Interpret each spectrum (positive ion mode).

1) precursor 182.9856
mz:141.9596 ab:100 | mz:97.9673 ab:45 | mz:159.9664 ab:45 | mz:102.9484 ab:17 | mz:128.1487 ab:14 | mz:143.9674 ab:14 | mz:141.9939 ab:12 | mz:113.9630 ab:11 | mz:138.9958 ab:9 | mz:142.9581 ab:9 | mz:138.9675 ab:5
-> Likely inorganic or metal-containing ion. Eluted at 6.1 min.

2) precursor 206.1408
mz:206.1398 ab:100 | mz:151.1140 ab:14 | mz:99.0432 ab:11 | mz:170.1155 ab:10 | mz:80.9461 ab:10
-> Tentative composition C9H20NO4+. This scan alone may not settle the call. Eluted at 6.2 min.

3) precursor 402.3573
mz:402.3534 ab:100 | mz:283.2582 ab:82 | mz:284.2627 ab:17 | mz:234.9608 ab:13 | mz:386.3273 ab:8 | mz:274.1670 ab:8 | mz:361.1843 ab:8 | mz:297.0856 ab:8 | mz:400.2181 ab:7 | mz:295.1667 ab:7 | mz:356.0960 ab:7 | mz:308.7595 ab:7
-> Tentative composition C23H48NO4+. This scan alone may not settle the call. Some main peaks are unassigned, so the spectrum may be mixed. Eluted at 6.2 min.

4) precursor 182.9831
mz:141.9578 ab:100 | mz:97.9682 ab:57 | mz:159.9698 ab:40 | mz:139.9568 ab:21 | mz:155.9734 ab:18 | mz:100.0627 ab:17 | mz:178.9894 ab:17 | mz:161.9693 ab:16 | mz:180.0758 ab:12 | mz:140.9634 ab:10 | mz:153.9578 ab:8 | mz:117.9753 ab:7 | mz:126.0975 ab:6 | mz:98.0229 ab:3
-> Likely inorganic or metal-containing ion. This scan alone may not settle the call. Eluted at 6.3 min.

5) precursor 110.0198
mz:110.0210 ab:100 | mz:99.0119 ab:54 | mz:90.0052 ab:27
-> Likely magnesium adduct ion: MgC2H7O2Na+. This scan alone may not settle the call. Eluted at 6.5 min.

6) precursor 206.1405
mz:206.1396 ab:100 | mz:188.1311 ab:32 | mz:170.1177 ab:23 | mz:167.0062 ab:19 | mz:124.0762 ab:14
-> Likely formula C9H19NO4 ([M+H]+, ion C9H20NO4+). Eluted at 6.5 min.

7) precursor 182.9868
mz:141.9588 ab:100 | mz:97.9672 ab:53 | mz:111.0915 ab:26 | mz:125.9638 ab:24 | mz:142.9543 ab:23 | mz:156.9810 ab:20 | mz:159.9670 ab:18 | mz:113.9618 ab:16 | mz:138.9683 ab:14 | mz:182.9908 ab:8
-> Likely iron adduct ion: FeC5H7N2O2+. Eluted at 6.8 min.

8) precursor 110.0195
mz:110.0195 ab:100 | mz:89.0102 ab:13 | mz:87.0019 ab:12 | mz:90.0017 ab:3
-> Likely magnesium adduct ion: MgC2H7O2Na+. This scan alone may not settle the call. Eluted at 6.8 min.

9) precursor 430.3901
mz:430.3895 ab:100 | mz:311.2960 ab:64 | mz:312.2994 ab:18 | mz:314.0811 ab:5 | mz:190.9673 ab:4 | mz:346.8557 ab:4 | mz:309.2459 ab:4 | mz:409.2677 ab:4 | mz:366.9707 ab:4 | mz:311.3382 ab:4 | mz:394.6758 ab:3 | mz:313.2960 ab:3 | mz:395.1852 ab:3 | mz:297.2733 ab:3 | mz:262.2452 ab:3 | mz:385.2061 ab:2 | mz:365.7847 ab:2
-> Ranked ion formulas (unconfirmed): C25H52NO4+ (score 0.16, explains 36%). Eluted at 6.8 min.

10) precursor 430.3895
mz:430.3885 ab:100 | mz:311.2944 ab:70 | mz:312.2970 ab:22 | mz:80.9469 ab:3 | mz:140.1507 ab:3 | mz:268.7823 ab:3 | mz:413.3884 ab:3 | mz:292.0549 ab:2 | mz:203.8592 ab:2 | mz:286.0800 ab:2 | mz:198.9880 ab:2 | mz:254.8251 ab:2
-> Tentatively bis(2-hydroxyethyl)-methyl-(2-octadecanoyloxyethyl)azanium, CCCCCCCCCCCCCCCCCC(=O)OCC[N+](C)(CCO)CCO or a related isomer (C25H52NO4, [M]+). This scan alone may not settle the call. Eluted at 6.9 min.
Ranked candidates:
- bis(2-hydroxyethyl)-methyl-(2-octadecanoyloxyethyl)azanium, CCCCCCCCCCCCCCCCCC(=O)OCC[N+](C)(CCO)CCO as [M]+ (51%)
- 2-(2-prop-2-enoxyethoxy)ethyl octadecanoate, C=CCOCCOCCOC(=O)CCCCCCCCCCCCCCCCC as [M+NH4]+ (3%)
- 2-[2-[2-(methylamino)ethoxy]ethoxy]ethyl octadecanoate, CCCCCCCCCCCCCCCCCC(=O)OCCOCCOCCNC as [M+H]+ (3%)
- something else (43%)
Annotated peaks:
- m/z 311.2944 C20H39O2+
- m/z 430.3885 precursor

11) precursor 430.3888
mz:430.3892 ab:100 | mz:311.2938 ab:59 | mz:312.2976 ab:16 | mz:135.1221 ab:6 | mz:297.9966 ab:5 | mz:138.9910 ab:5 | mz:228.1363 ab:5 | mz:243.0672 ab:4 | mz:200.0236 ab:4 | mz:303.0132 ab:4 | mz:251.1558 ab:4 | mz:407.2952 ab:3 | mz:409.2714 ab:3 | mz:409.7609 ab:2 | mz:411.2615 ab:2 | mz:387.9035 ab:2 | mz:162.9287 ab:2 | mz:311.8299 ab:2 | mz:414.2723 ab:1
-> Tentative composition C25H52NO4+. Eluted at 6.9 min.
Annotated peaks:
- m/z 311.2938 C20H39O2+
- m/z 430.3892 precursor

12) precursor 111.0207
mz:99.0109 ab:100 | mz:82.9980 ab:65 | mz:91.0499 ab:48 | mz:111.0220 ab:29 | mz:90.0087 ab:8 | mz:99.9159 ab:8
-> Tentative composition C2H8O3P+. Some main peaks are unassigned, so the spectrum may be mixed. Eluted at 7.0 min.

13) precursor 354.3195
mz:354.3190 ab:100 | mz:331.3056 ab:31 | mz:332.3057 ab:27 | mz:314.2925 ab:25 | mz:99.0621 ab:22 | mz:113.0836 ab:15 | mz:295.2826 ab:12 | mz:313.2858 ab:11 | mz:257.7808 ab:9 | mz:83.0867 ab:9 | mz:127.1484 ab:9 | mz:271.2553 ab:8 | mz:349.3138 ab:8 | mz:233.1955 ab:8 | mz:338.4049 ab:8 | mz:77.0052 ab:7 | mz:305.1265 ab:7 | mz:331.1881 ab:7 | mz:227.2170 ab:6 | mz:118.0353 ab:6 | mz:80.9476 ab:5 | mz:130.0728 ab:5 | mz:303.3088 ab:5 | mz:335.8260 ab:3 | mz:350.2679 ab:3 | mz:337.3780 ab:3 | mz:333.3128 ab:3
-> Low-mass fragments fit 127.1484 C9H19+, 83.0867 C6H11+. Eluted at 7.1 min.

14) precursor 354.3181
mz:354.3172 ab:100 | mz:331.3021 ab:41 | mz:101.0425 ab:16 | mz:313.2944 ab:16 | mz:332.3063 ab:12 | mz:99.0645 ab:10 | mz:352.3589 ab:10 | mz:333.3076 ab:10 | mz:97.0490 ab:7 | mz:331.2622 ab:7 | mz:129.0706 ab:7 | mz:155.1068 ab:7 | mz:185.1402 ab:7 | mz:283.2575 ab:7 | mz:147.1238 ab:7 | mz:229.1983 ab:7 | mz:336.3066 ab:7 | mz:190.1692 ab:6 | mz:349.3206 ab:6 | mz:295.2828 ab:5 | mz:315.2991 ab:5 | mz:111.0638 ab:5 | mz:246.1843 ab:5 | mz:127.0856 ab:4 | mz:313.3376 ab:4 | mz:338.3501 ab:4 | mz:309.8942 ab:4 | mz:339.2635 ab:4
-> Precursor loses H2O to 336.3066. Low-mass fragments fit 147.1238 C5H15N4O+, 99.0645 C3H7N4+, 97.0490 C3H5N4+. Eluted at 7.4 min.

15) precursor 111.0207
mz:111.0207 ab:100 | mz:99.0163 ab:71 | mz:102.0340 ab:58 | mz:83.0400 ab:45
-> Tentative composition C2H8O3P+. Eluted at 7.4 min.

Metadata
MS platform: maXis
Run type: blank
Title: skin swabs
Tags: skin swabs, lesions
